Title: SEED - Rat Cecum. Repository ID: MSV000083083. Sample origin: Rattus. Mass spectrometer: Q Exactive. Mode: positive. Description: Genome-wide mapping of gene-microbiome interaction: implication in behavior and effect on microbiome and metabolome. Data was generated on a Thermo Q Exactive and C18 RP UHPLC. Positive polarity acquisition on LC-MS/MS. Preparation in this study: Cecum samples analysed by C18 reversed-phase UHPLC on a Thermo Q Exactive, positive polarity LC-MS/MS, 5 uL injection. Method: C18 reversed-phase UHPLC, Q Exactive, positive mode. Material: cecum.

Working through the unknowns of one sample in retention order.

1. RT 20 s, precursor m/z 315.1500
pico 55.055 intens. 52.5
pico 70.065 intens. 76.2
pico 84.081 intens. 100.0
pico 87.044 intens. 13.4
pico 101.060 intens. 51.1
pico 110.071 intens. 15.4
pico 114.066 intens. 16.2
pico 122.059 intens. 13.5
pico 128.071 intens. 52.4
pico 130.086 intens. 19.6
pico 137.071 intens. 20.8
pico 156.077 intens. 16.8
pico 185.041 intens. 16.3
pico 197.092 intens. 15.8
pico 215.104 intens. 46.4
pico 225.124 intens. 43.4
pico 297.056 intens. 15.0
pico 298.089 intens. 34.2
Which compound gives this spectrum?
By mass alone: 156.077 C6H10N3O2+, 137.071 C7H9N2O+, 130.086 C6H12NO2+, 128.071 C6H10NO2+, 114.066 C4H8N3O+, 110.071 C5H8N3+, 101.060 C5H9O2+, 87.044 C4H7O2+, 84.081 C5H10N+, 70.065 C4H8N+, 55.055 C4H7+.

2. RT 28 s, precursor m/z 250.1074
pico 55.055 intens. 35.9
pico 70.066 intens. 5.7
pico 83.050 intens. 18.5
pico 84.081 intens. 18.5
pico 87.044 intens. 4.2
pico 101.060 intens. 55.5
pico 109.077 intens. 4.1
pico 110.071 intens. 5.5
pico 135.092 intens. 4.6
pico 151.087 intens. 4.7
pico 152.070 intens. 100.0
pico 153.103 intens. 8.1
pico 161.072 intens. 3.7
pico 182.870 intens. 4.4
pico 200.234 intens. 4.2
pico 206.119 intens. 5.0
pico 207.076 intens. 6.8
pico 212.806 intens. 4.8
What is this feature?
Formula candidates: C13H16NO4+ (58% of fragment height). Top candidate: [M+H]+ of C13H15NO4. Assuming C13H16NO4+: fragment formulas: 152.070 C8H10NO2+, 101.060 C5H9O2+, 87.044 C4H7O2+, 84.081 C5H10N+, 83.050 C5H7O+, 70.066 C4H8N+, 55.055 C4H7+.

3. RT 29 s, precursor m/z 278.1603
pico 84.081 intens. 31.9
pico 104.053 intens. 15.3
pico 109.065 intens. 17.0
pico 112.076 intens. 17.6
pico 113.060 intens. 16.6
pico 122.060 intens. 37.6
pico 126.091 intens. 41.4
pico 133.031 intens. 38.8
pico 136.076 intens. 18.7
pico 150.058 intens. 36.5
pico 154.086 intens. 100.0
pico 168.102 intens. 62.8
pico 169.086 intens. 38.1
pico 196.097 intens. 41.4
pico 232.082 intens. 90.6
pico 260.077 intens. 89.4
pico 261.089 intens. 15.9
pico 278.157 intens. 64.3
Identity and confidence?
By mass alone: 126.091 C7H12NO+, 113.060 C6H9O2+, 112.076 C6H10NO+, 84.081 C5H10N+.

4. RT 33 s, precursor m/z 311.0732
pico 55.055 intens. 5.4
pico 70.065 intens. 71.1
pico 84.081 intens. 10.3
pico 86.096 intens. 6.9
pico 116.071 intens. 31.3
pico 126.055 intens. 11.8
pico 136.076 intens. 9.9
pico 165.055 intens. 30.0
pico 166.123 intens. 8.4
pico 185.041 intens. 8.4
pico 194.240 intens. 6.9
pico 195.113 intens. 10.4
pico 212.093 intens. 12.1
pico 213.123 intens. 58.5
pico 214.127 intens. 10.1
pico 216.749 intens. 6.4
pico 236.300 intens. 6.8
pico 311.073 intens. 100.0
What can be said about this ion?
By mass alone: 136.076 C8H10NO+, 126.055 C6H8NO2+, 116.071 C5H10NO2+, 86.096 C5H12N+, 84.081 C5H10N+, 70.065 C4H8N+, 55.055 C4H7+. Formula candidates: C10H19N2O5S2+ (74% of fragment height).

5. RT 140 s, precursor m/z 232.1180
pico 55.055 intens. 6.0 C4H7+
pico 76.940 intens. 6.1
pico 83.049 intens. 100.0 C5H7O+
pico 85.028 intens. 41.2 C4H5O2+
pico 86.060 intens. 10.5 C4H8NO+
pico 87.044 intens. 9.0 C4H7O2+
pico 104.071 intens. 10.0 C4H10NO2+
pico 110.060 intens. 12.1 C6H8NO+
pico 111.044 intens. 41.9 C6H7O2+
pico 128.071 intens. 13.9 C6H10NO2+
pico 129.055 intens. 13.7 C6H9O3+
pico 146.082 intens. 5.3 C6H12NO3+ (C4H6O2 lost)
pico 149.821 intens. 5.4
pico 168.138 intens. 6.6
pico 176.938 intens. 6.3
Which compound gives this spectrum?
Ion formula probably C10H18NO5+. This spectrum alone may not be enough to confirm it.

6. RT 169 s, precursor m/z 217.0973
pico 148.076 intens. 18.5 C9H10NO+ (C3H3NO lost)
pico 157.026 intens. 3.9
pico 160.070 intens. 2.9
pico 174.078 intens. 5.0
pico 175.086 intens. 100.0 C10H11N2O+ (C2H2O lost)
pico 176.090 intens. 5.7
pico 217.098 intens. 17.4 precursor
Best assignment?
Ion formula probably C12H13N2O2+. This ion alone may not settle the call.

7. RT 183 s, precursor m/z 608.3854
pico 68.923 intens. 4.5
pico 89.060 intens. 100.0 C4H9O2+
pico 133.086 intens. 46.2 C6H13O3+
pico 177.113 intens. 11.6 C8H17O4+
pico 182.017 intens. 5.5
pico 198.830 intens. 4.6
pico 303.859 intens. 5.1
pico 450.027 intens. 6.0
pico 500.382 intens. 6.3
Which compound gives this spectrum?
Ion formula probably C26H58NO14+. This spectrum alone may not be enough to confirm it.
Chance of each structure for C26H54O14 [M+NH4]+: HO-PEG13-OH, OCCOCCOCCOCCOCCOCCOCCOCCOCCOCCOCCOCCOCCO 0.38 | other 0.62

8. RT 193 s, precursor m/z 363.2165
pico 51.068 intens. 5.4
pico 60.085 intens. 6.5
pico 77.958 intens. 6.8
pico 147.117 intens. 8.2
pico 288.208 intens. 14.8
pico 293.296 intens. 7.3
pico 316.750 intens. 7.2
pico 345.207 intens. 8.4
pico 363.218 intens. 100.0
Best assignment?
Ion formula probably C21H31O5+.

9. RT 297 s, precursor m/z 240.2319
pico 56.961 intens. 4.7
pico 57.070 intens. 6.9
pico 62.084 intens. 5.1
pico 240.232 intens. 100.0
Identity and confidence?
Ion formula probably C15H30NO+.

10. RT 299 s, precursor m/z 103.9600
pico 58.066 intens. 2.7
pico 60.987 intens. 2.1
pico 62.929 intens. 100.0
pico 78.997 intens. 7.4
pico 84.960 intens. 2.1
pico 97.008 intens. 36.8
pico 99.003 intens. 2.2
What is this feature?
Likely inorganic or metal-containing ion.

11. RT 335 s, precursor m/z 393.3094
pico 53.073 intens. 4.7
pico 70.003 intens. 4.9
pico 126.053 intens. 52.4 C4H9NNaO2+
pico 159.119 intens. 7.5
pico 173.132 intens. 6.2 C13H17+
pico 191.179 intens. 6.1 C14H23+
pico 268.263 intens. 10.2 C17H34NO+
pico 290.246 intens. 20.6 C17H33NNaO+
pico 335.304 intens. 35.8
pico 393.310 intens. 100.0 precursor
Annotation?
Likely Myristamidopropyl betaine, CCCCCCCCCCCCCC(=O)NCCC[N+](C)(C)CC(=O)[O-] or a close isomer (C21H42N2O3, [M+Na]+). Class: Carboxylic acids and derivatives.
Chance of each structure for C21H42N2O3 [M+Na]+: Myristamidopropyl betaine, CCCCCCCCCCCCCC(=O)NCCC[N+](C)(C)CC(=O)[O-] 0.72 | other 0.28

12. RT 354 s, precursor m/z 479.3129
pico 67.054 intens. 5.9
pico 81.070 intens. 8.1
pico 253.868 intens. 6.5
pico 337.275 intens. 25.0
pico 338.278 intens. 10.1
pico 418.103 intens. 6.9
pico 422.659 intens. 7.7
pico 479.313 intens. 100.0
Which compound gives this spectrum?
By mass alone: 81.070 C6H9+, 67.054 C5H7+.

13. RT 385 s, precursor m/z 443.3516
pico 81.070 intens. 30.2 C6H9+
pico 95.086 intens. 48.4 C7H11+
pico 97.065 intens. 100.0 C6H9O+
pico 107.085 intens. 43.2 C8H11+
pico 109.101 intens. 35.5 C8H13+
pico 119.085 intens. 32.4 C9H11+
pico 121.101 intens. 48.0 C9H13+
pico 133.101 intens. 30.3 C10H13+
pico 147.117 intens. 34.9 C11H15+
pico 159.117 intens. 58.9 C12H15+
pico 161.132 intens. 32.7 C12H17+
pico 173.132 intens. 34.9 C13H17+
pico 175.148 intens. 58.5 C13H19+
pico 177.164 intens. 38.3 C13H21+
pico 199.148 intens. 34.0 C15H19+
pico 367.302 intens. 31.5
pico 425.339 intens. 68.7
pico 443.354 intens. 33.5 precursor
Best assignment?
Likely formula C29H46O3 ([M+H]+, ion C29H47O3+).

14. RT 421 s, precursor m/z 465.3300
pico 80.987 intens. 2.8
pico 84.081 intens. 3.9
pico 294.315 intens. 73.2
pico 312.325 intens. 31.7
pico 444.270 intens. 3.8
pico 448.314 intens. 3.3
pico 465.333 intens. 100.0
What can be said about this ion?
By mass alone: 84.081 C5H10N+. Formula candidates: C26H45N2O5+ (75% of fragment height).

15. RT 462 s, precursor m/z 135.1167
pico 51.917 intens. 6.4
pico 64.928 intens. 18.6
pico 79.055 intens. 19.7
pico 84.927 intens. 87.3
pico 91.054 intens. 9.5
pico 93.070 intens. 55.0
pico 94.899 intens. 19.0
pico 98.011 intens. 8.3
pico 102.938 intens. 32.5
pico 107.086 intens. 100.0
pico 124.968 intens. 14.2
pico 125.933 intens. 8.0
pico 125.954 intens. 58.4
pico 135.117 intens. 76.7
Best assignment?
Composition C10H15+; not identified further.

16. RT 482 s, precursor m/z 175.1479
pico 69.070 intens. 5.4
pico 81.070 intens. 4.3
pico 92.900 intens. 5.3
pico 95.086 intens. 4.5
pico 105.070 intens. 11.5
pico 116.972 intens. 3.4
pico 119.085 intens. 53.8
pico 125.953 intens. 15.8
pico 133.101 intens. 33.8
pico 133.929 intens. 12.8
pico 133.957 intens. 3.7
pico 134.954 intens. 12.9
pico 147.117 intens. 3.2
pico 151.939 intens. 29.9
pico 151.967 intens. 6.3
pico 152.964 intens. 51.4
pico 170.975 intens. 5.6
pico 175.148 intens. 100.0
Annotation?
Ion formula probably C13H19+. A better scan would help confirm this.

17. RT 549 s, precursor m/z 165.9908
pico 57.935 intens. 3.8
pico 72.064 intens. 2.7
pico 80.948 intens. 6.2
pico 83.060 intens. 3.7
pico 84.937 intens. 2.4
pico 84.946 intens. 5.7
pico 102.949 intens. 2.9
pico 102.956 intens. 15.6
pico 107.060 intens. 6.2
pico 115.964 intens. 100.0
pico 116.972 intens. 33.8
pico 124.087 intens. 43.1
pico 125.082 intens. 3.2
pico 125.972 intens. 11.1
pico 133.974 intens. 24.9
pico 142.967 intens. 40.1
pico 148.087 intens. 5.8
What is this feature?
Likely inorganic or metal-containing ion.

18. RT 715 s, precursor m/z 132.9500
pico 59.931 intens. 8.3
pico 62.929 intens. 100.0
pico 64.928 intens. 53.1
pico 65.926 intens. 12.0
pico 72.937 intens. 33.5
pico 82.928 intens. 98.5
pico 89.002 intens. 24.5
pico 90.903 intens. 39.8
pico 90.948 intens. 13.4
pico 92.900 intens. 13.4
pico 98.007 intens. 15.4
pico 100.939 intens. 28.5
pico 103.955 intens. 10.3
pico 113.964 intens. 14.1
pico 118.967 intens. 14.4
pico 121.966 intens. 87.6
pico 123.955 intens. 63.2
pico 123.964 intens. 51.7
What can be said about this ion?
Likely inorganic or metal-containing ion.
